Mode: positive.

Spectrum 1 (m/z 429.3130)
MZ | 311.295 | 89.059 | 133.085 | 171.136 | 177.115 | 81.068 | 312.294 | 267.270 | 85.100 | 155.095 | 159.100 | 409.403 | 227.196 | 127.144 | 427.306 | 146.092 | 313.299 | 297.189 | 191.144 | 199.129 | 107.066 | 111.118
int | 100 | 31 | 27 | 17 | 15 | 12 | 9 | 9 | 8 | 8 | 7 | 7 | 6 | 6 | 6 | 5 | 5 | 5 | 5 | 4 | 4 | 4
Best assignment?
Best ion formula, uncertain: C26H41N2O3+. This scan alone may not settle the call. RT 8.0 min.

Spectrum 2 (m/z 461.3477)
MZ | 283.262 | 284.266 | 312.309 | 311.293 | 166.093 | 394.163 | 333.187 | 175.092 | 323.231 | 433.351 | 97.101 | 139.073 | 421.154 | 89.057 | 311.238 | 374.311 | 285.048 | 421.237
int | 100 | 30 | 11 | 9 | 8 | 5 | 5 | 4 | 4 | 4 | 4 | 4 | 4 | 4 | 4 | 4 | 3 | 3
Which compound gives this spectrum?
Best ion formula, uncertain: C25H49O7+. This scan alone may not settle the call. RT 8.0 min.
Candidates for C25H48O7 [M+H]+, with the chance of each: 0.11 CCCCCCCCCCCCCCCCCC(=O)OCC1OC(OC)C(O)C(O)C1O; 0.07 CCCCCCCCCCCCCCCC(=O)OCCOCCOCCOCC(=O)OC; 0.06 CCCCCCCCCCCCCCCC(=O)OCCOCCOCCOCCC(=O)O; 0.76 other
Peak formulas, by exact mass: m/z 283.262 C18H35O2+; m/z 311.293 C20H39O2+; m/z 433.351 C24H49O6+

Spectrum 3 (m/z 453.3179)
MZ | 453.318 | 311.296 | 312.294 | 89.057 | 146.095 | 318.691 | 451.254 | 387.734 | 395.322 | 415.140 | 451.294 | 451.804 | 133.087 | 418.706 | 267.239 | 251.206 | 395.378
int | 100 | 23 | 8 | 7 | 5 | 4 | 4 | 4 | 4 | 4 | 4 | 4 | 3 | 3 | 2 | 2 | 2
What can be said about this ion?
Best ion formula, uncertain: C26H45O6+. This scan alone may not settle the call. RT 8.0 min.

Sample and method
Sample origin: Homo sapiens
Mass spectrometer: maXis impact HD
Study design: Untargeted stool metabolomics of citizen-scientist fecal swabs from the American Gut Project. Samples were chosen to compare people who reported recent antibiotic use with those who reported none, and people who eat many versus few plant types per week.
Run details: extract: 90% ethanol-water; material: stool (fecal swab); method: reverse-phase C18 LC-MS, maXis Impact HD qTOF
Study: American Gut Phase 1 - Metabolomics
Tags: human, stool, fecal, metabolome
